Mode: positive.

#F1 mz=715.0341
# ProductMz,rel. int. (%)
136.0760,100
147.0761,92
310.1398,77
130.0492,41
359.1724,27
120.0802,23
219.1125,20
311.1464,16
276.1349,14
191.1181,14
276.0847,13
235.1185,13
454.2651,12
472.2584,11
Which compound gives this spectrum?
Small ions: 147.0761 C5H11N2O3+. Eluted at 233 s.

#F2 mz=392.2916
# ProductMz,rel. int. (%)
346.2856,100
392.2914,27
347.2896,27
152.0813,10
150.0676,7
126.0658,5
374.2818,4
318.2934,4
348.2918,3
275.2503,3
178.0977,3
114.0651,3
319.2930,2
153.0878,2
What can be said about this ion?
Candidate ion formulas, none certain: C22H38N3O3+ (score 0.89, explains 67%). Top candidate: [M+H]+ of C22H37N3O3. If C22H38N3O3+: peaks explained: 374.2818 C22H36N3O2+, 346.2856 C21H36N3O+, 126.0658 C5H8N3O+. Neutral losses: CH2O2 to 346.2856. Eluted at 438 s.

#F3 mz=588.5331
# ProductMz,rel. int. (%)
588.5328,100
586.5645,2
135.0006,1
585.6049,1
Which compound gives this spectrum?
Composition C36H71NNaO3+; not identified further. Another ion of the same compound would help confirm this. Eluted at 726 s.

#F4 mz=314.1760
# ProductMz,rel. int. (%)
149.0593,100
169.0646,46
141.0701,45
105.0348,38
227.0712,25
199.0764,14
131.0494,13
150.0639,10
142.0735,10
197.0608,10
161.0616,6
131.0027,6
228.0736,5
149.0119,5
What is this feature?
Composition C19H24NO3+; not identified further. Likely class: Benzodioxoles. A better scan would help confirm this. Estimated probability 0.94. Eluted at 391 s.

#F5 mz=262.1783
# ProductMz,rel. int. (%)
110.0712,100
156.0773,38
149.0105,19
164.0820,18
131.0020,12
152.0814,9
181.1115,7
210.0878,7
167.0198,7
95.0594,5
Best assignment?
Unassigned. Eluted at 364 s.

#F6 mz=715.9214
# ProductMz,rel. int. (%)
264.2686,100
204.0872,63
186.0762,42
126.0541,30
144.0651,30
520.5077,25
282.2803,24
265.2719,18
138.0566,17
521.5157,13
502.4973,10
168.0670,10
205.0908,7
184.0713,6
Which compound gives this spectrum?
Small ions: 168.0670 C8H10NO3+, 144.0651 C6H10NO3+. Eluted at 559 s.

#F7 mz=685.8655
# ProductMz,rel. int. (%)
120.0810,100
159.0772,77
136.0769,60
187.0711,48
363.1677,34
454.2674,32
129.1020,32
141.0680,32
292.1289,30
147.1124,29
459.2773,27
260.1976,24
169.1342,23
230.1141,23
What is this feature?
Small ions: 147.1124 C6H15N2O2+, 136.0769 C8H10NO+, 120.0810 C8H10N+. Commonly read as 136.0769 (tyrosine immonium), 120.0810 (phenylalanine immonium), though other structures fit. Eluted at 250 s.

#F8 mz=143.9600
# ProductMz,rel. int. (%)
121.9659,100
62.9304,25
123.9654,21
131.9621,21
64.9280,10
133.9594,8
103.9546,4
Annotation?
Reads as inorganic or metal-containing ion. Estimated probability 0.80. Eluted at 784 s.

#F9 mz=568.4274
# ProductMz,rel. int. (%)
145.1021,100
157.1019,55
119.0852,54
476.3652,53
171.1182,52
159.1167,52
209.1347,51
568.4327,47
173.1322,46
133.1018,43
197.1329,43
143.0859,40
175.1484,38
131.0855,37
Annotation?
Small ions: 171.1182 C13H15+, 159.1167 C12H15+, 157.1019 C12H13+, 145.1021 C11H13+, 143.0859 C11H11+, 133.1018 C10H13+, 131.0855 C10H11+, 119.0852 C9H11+. Eluted at 580 s.

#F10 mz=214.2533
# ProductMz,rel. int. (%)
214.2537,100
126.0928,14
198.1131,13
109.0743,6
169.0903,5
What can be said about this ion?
Composition C14H32N+; not identified further. Eluted at 364 s.

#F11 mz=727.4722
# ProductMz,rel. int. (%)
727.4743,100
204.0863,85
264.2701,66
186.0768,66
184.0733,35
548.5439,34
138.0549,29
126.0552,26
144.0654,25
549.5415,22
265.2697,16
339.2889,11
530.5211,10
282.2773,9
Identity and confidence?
Small ions: 144.0654 C6H10NO3+. Eluted at 607 s.

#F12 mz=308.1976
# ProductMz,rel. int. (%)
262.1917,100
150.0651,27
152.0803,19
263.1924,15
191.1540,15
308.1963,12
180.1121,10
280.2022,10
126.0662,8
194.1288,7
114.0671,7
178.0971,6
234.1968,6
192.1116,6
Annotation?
C16H26N3O3+; most likely C16H25N3O3 as [M+H]+. No structure assigned. Estimated probability 0.84. Eluted at 308 s.

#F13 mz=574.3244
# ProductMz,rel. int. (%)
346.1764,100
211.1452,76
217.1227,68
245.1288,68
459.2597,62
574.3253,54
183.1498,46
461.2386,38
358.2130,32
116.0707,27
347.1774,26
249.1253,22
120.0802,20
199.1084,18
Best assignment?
Tentative composition C29H44N5O7+. Estimated probability 0.56. Eluted at 241 s.

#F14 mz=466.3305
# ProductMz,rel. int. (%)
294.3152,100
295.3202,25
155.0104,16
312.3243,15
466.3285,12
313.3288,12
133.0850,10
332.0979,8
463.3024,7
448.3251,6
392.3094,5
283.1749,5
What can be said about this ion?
Tentatively the lipid LPE O-18:1 (C23H48NO6P, [M+H]+). Another ion of the same compound would help confirm this. Estimated probability 0.59. Eluted at 467 s.

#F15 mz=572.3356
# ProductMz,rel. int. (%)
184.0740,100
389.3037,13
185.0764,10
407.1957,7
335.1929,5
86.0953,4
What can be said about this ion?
Tentative composition C29H51NO8P+. Estimated probability 0.72. Eluted at 424 s.

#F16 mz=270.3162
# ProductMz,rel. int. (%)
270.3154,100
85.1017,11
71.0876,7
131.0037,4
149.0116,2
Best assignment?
Composition C18H40N+; not identified further. Eluted at 472 s.

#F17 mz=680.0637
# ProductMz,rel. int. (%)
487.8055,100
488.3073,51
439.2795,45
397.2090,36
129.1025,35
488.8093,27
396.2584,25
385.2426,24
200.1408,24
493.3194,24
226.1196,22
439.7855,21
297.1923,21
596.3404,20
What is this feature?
Unknown. Eluted at 243 s.

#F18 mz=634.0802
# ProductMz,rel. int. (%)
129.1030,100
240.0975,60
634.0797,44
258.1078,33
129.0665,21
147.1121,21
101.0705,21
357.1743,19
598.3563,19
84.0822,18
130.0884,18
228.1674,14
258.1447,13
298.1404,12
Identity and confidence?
Small ions: 129.1030 C6H13N2O+, 101.0705 C4H9N2O+. Eluted at 226 s.

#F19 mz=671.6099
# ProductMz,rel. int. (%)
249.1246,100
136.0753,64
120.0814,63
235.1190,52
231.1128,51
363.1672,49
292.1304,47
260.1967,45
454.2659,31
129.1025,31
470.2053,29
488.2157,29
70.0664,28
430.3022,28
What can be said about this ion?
Small ions: 120.0814 C8H10N+. Commonly read as 120.0814 (phenylalanine immonium), though other structures fit. Eluted at 249 s.

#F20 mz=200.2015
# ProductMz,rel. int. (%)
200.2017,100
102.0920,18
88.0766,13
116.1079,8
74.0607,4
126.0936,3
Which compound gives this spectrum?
Tentatively Dodecanamide, CCCCCCCCCCCC(N)=O or a related isomer (C12H25NO, [M+H]+). Estimated probability 0.58. Eluted at 402 s.
Possible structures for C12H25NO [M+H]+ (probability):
Dodecanamide, CCCCCCCCCCCC(N)=O (0.58)
none of these (0.42)

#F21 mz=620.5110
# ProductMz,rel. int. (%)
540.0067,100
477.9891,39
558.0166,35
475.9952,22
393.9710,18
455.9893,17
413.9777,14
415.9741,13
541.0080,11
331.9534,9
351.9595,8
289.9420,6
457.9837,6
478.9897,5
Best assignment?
Reads as inorganic or metal-containing ion. Estimated probability 0.80. Eluted at 277 s.

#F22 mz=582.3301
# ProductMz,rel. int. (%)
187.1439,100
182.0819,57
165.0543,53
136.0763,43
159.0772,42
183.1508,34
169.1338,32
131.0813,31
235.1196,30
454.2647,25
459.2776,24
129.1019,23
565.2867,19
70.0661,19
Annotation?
Small ions: 136.0763 C8H10NO+, 131.0813 C5H11N2O2+, 70.0661 C4H8N+. Commonly read as 136.0763 (tyrosine immonium), 70.0661 (proline immonium), though other structures fit. Eluted at 224 s.

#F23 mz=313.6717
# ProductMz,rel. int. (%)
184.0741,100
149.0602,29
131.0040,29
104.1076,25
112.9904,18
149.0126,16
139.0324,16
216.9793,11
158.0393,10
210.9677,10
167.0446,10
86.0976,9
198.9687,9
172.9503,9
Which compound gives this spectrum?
Small ions: 104.1076 C5H14NO+, 86.0976 C5H12N+. Commonly read as 104.1076 (choline), though other structures fit. Eluted at 421 s.

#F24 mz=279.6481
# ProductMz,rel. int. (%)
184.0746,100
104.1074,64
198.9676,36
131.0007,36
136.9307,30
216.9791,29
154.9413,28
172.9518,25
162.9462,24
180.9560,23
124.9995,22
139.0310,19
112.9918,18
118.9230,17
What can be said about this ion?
Not annotated. Eluted at 409 s.

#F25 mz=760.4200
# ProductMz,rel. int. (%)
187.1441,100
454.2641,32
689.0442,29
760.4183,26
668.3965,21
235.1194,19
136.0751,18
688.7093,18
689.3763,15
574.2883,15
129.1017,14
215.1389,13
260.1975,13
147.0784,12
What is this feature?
Not annotated. Eluted at 237 s.

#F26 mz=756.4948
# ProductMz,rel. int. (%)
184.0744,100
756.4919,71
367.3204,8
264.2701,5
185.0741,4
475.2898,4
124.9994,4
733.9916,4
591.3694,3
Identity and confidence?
Candidate ion formulas, none certain: C37H76NO10P2+ (score 0.11, explains 92%). Eluted at 618 s.

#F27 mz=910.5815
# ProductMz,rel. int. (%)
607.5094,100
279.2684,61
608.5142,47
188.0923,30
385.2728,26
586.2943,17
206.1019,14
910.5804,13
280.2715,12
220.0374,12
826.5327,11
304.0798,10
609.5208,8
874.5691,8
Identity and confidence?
Tentatively CCC=CCC=CCC=CCC=CCC=CCC=CCCC(=O)OC(COC=CCCCCCCCCCCCCCC)COP(=O)(O)OCCNCC1(O)OCC(O)C(O)C1O or a related isomer (C49H84NO12P, [M+H]+). Estimated probability 0.58. Eluted at 633 s.
Possible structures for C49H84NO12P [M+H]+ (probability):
CCC=CCC=CCC=CCC=CCC=CCC=CCCC(=O)OC(COC=CCCCCCCCCCCCCCC)COP(=O)(O)OCCNCC1(O)OCC(O)C(O)C1O (0.58)
none of these (0.42)

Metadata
Source given for the study: food metagenome
Acquired on: maXis
Preparation in this study: Standard ethanol extraction; C18 reversed-phase UHPLC; Bruker maXis Impact Q-TOF, positive polarity data-dependent MS/MS.
Extract: ethanol
Method: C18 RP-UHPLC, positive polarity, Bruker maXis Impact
Treatment: raw
Material: chicken (breast) raw
Data set: GFOP - Food - Plate5 meat
Keywords: Global FoodOmics, food, metabolome, meat, raw, microbiome
